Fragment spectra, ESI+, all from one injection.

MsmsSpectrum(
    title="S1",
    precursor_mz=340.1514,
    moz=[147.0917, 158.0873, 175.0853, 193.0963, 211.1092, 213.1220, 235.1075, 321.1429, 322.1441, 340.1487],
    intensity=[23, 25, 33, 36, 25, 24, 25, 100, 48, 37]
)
Precursor loses C5H7NO3 to 211.1092. C15H22N3O6+; most likely C15H21N3O6 as [M+H]+. No structure assigned. A better scan would help confirm this. Confidence 0.72. Retention 159 s.

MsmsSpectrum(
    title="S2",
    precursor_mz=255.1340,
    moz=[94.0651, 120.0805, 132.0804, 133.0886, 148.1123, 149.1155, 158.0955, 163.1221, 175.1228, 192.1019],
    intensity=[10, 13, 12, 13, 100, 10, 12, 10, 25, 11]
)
C12H19N2O4+; most likely C12H18N2O4 as [M+H]+. No structure assigned. Confidence 0.88. Retention 170 s.
Ranked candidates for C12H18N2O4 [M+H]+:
pyrraline, NC(CCCCn1c(C=O)ccc1CO)C(=O)O: 30%
not listed: 70%

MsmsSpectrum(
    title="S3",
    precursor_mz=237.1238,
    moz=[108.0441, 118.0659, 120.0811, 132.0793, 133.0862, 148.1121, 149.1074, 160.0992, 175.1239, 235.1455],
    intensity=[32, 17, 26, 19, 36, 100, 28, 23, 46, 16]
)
Ion formula probably C12H17N2O3+. Confidence 0.57. Retention 171 s.

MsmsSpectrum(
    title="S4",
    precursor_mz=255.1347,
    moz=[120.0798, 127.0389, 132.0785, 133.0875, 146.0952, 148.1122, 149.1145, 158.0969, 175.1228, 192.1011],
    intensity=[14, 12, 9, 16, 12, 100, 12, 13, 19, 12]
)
Fragment formulas: 175.1228 C11H15N2+, 158.0969 C11H12N+, 148.1122 C10H14N+, 146.0952 C10H12N+, 127.0389 C6H7O3+, 120.0798 C8H10N+. C12H19N2O4+; most likely C12H18N2O4 as [M+H]+. No structure assigned. Confidence 0.88. Retention 171 s.
Ranked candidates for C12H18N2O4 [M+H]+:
pyrraline, NC(CCCCn1c(C=O)ccc1CO)C(=O)O: 30%
not listed: 70%

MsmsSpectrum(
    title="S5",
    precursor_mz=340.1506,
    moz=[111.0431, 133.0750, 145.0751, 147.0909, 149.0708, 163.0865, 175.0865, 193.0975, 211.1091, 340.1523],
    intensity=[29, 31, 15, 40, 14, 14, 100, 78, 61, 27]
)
Precursor loses C5H7NO3 to 211.1091. Assigned ions: 211.1091 C10H15N2O3+, 193.0975 C10H13N2O2+, 175.0865 C10H11N2O+, 133.0750 C8H9N2+. C15H22N3O6+; most likely C15H21N3O6 as [M+H]+. No structure assigned. Confidence 0.82. Retention 172 s.

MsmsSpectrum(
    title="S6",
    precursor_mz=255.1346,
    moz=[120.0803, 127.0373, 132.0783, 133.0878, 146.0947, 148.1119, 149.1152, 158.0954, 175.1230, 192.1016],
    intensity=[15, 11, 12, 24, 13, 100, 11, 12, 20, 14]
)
Peaks explained: 175.1230 C11H15N2+, 148.1119 C10H14N+, 120.0803 C8H10N+. C12H19N2O4+; most likely C12H18N2O4 as [M+H]+. No structure assigned. Confidence 0.87. Retention 172 s.
Ranked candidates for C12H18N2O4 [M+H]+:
pyrraline, NC(CCCCn1c(C=O)ccc1CO)C(=O)O: 30%
not listed: 70%

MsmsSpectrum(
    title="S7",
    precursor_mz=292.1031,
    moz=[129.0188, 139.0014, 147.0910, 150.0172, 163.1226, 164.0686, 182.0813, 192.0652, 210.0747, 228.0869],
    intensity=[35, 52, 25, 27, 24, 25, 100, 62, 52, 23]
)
Precursor loses CH2O2 + H2O to 228.0869. C11H18NO8+; most likely C11H17NO8 as [M+H]+. No structure assigned. Class: Carboxylic acids and derivatives. A better scan would help confirm this. Confidence 0.93. Retention 173 s.
Ranked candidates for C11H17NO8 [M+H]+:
CC(C)C(NC(=O)CC(O)(CC(=O)O)C(=O)O)C(=O)O (in silico): 9%
CC(C)C(NC(=O)C(O)(CC(=O)O)CC(=O)O)C(=O)O (in silico): 7%
not listed: 84%

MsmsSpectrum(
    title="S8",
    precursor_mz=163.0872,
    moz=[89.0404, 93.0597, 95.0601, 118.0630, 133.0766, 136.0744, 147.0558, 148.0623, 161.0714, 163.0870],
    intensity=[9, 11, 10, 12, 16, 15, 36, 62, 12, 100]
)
Precursor loses CH2O to 133.0766. Main product ions: 147.0558 C8H7N2O+, 136.0744 C8H10NO+, 133.0766 C8H9N2+. C9H11N2O+; most likely C9H10N2O as [M+H]+. No structure assigned. Confidence 0.81. Retention 173 s.

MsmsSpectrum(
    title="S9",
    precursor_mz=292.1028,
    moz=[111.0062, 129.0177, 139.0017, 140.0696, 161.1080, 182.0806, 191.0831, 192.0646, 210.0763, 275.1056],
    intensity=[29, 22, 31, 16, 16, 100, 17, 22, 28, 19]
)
Peaks explained: 210.0763 C10H12NO4+, 192.0646 C10H10NO3+, 182.0806 C9H12NO3+, 129.0177 C5H5O4+. Ion formula probably C11H18NO8+. Retention 174 s.

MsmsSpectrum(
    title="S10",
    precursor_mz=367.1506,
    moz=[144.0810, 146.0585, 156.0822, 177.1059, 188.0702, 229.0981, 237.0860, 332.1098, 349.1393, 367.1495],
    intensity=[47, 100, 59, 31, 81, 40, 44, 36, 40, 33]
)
Precursor loses H2O to 349.1393. Peaks explained: 349.1393 C17H21N2O6+, 237.0860 C11H13N2O4+, 229.0981 C13H13N2O2+, 188.0702 C11H10NO2+, 144.0810 C10H10N+. C17H23N2O7+; most likely C17H22N2O7 as [M+H]+. No structure assigned. Confidence 0.95. Retention 176 s.
Ranked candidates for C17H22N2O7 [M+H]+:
1-beta-D-Glucopyranosyl-L-tryptophan, NC(Cc1cn(C2OC(CO)C(O)C(O)C2O)c2ccccc12)C(=O)O: 15%
Tryptophan 2-C-mannoside, NC(Cc1c(C2OC(CO)C(O)C(O)C2O)[nH]c2ccccc12)C(=O)O: 6%
O=CC(NC(Cc1c[nH]c2ccccc12)C(=O)O)C(O)C(O)C(O)CO (in silico): 3%
not listed: 76%

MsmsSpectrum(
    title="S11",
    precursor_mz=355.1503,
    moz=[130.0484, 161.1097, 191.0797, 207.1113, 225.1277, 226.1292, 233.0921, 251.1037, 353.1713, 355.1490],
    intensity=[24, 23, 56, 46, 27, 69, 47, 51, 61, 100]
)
No annotation. Retention 178 s.

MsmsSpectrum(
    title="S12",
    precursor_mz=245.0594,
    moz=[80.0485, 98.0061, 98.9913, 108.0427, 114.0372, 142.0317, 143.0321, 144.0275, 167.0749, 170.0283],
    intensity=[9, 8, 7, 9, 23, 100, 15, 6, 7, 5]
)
Ion formula probably C9H13N2O4S+. Confidence 0.62. Retention 179 s.

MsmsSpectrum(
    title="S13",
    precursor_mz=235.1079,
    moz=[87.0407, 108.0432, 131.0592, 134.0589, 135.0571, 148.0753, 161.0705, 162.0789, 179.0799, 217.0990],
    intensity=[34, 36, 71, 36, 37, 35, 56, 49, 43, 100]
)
Peaks explained: 161.0705 C9H9N2O+, 134.0589 C8H8NO+, 131.0592 C8H7N2+, 108.0432 C6H6NO+. C12H15N2O3+; most likely C12H14N2O3 as [M+H]+. No structure assigned. Retention 179 s.

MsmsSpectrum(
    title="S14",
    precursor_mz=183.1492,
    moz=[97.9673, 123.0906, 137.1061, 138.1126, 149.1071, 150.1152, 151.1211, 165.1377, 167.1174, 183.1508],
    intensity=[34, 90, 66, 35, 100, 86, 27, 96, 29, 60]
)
Precursor loses H2O to 165.1377. Tentative formulas, best first: C10H19N2O+ 0.93. Retention 180 s.

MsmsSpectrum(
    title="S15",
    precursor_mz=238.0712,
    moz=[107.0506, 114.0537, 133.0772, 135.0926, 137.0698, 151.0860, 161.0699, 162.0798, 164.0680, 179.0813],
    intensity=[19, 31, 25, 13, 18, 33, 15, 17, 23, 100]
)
Ion formula probably C11H12NO5+. A better scan would help confirm this. Much of the strong signal is not assigned to this ion. Retention 181 s.

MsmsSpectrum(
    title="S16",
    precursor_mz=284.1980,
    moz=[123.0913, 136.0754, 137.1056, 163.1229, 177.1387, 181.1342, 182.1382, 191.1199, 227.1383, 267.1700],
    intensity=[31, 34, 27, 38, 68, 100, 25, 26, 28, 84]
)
Precursor loses NH3 to 267.1700. Ion formula probably C14H26N3O3+. This spectrum alone may not be enough to confirm it. Confidence 0.56. Retention 182 s.

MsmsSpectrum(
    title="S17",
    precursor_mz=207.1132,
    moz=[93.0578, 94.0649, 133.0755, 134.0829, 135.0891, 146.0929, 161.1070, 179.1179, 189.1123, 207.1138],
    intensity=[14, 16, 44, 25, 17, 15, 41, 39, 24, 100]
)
Precursor loses CO to 179.1179, CH2O2 to 161.1070. C11H15N2O2+; most likely C11H14N2O2 as [M+H]+. No structure assigned. Confidence 0.86. Retention 182 s.

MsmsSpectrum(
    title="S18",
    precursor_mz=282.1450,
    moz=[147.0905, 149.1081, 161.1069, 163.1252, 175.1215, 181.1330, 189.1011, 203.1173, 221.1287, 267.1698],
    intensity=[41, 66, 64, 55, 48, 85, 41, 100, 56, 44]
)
Ion formula probably C13H20N3O4+. Confidence 0.55. Retention 184 s.

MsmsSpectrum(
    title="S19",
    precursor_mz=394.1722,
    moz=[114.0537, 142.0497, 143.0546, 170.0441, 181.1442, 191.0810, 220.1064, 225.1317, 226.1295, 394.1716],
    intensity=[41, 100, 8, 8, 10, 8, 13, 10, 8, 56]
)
C17H24N5O6+; most likely C17H23N5O6 as [M+H]+. No structure assigned. Class: Carboxylic acids and derivatives. A better scan would help confirm this. Confidence 0.72. Retention 186 s.

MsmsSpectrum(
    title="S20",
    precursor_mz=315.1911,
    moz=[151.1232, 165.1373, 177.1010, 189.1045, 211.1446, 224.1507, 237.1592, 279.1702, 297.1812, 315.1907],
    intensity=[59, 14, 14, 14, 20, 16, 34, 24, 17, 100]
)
Precursor loses H2O to 297.1812, 2 H2O to 279.1702. Tentative formulas, best first: C15H27N2O5+ 0.80. Top candidate: [M+H]+ of C15H26N2O5. If C15H27N2O5+: peaks explained: 297.1812 C15H25N2O4+, 279.1702 C15H23N2O3+, 237.1592 C13H21N2O2+, 224.1507 C9H22NO5+, 211.1446 C11H19N2O2+, 151.1232 C9H15N2+. Retention 186 s.

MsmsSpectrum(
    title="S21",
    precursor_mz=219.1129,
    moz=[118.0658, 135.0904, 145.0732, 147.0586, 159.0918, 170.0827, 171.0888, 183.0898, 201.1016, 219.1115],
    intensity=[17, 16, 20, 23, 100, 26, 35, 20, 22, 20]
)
Precursor loses H2O to 201.1016, C2H4O2 to 159.0918. C12H15N2O2+; most likely C12H14N2O2 as [M+H]+. No structure assigned. Retention 186 s.

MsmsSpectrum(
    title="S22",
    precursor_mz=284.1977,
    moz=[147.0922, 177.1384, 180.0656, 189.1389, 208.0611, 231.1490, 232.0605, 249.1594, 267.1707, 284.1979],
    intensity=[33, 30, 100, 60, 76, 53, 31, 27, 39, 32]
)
Precursor loses NH3 to 267.1707, H2O + NH3 to 249.1594. Ion formula probably C14H26N3O3+. A better scan would help confirm this. Retention 190 s.

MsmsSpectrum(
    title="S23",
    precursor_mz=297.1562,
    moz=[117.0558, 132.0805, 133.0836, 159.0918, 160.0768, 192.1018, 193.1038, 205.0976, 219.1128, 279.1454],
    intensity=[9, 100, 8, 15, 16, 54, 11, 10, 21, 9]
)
Ion formula probably C13H21N4O4+. Confidence 0.58. Retention 193 s.
Ranked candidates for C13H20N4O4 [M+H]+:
COC(=O)C(CCCNC(=N)N)n1c(C=O)ccc1CO (in silico): 15%
not listed: 85%

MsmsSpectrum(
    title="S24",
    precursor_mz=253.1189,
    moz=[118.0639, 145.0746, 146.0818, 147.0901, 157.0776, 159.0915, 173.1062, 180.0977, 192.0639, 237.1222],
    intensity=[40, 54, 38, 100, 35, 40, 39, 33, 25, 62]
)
Ion formula probably C12H17N2O4+. Retention 194 s.

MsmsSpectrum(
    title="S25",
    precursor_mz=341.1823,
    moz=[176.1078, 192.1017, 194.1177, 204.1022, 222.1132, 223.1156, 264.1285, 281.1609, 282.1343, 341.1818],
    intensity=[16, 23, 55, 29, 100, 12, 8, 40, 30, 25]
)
Precursor loses C2H4O2 to 281.1609. Tentative formulas, best first: C15H25N4O5+ 0.63. Top candidate: [M+H]+ of C15H24N4O5. Retention 197 s.

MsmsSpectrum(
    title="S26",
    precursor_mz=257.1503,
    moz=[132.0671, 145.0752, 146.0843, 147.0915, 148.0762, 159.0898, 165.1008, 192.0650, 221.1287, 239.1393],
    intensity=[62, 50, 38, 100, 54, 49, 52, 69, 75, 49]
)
Precursor loses H2O to 239.1393, 2 H2O to 221.1287. C12H21N2O4+; most likely C12H20N2O4 as [M+H]+. No structure assigned. Confidence 0.85. Retention 197 s.

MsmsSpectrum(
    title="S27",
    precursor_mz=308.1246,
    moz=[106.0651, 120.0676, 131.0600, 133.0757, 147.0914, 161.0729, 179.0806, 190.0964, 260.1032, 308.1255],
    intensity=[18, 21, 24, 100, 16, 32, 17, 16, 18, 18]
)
Precursor loses C5H7NO3 to 179.0806. Ion formula probably C14H18N3O5+. Confidence 0.58. Retention 199 s.

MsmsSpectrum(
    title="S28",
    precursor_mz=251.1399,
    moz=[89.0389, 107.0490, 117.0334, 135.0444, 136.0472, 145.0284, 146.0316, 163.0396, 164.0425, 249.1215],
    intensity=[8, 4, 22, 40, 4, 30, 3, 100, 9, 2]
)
Fragments: 163.0396 C9H7O3+, 135.0444 C8H7O2+, 117.0334 C8H5O+, 89.0389 C7H5+. Likely Caffeoyl putrescin, NCCCCNC(=O)C=Cc1ccc(O)c(O)c1 (C13H18N2O3, [M+H]+). Class: Cinnamic acids and derivatives. Confidence 0.88. Retention 200 s.
Ranked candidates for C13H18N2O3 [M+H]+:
Caffeoyl putrescin, NCCCCNC(=O)C=Cc1ccc(O)c(O)c1: 88%
not listed: 12%

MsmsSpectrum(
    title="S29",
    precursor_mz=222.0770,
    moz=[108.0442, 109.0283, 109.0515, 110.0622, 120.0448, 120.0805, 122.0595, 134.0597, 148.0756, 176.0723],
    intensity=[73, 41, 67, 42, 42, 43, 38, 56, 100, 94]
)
Precursor loses CH2O2 to 176.0723, C2H2O3 to 148.0756. Fragments: 148.0756 C9H10NO+, 108.0442 C6H6NO+. C11H12NO4+; most likely C11H11NO4 as [M+H]+. No structure assigned. Confidence 0.81. Retention 200 s.
Ranked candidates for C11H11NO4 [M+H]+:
1-(4-hydroxyphenyl)-5-oxopyrrolidine-2-carboxylic acid, O=C(O)C1CCC(=O)N1c1ccc(O)cc1: 37%
not listed: 63%

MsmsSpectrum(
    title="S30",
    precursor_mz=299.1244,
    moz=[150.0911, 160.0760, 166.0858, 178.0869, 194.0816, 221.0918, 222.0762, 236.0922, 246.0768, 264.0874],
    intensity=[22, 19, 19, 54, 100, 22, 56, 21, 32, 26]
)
Precursor loses H2O + NH3 to 264.0874. Ion formula probably C13H19N2O6+. Confidence 0.81. Retention 202 s.

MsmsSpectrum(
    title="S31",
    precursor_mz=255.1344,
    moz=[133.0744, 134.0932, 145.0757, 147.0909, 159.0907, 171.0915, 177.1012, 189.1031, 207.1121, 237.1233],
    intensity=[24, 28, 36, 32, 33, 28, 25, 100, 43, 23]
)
Precursor loses H2O to 237.1233. C12H19N2O4+; most likely C12H18N2O4 as [M+H]+. No structure assigned. A better scan would help confirm this. Confidence 0.91. Retention 204 s.

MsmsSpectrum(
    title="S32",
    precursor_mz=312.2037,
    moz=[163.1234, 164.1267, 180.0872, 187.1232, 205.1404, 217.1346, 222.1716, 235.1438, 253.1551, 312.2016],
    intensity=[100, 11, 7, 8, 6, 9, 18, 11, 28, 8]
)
No confident match or formula. Retention 205 s.

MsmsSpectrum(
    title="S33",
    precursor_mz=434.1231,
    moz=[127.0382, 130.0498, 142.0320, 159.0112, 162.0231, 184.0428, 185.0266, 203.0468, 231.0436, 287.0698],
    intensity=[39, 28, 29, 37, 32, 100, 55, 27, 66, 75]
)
Precursor loses C8H13NO5 to 231.0436. Assigned ions: 287.0698 C11H15N2O5S+, 185.0266 C8H9O3S+, 184.0428 C8H10NO2S+, 159.0112 C6H7O3S+, 142.0320 C6H8NOS+, 127.0382 C6H7O3+. C16H24N3O9S+; most likely C16H23N3O9S as [M+H]+. No structure assigned. Class: Carboxylic acids and derivatives. Confidence 0.75. Retention 205 s.

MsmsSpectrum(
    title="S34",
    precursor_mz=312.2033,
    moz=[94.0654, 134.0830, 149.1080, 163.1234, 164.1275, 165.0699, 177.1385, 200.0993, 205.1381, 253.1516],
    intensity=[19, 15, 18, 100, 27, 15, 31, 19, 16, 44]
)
Fragments with one fitting formula: 94.0654 C6H8N+. Retention 207 s.

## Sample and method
Organism: Solanum tuberosum
Mass spectrometer: maXis Impact
Sample: flesh color: Red; method: C18 reversed-phase, positive polarity, maXis Impact; material: potato tuber; treatment: Chips; strain: Mountain Rose
Dataset: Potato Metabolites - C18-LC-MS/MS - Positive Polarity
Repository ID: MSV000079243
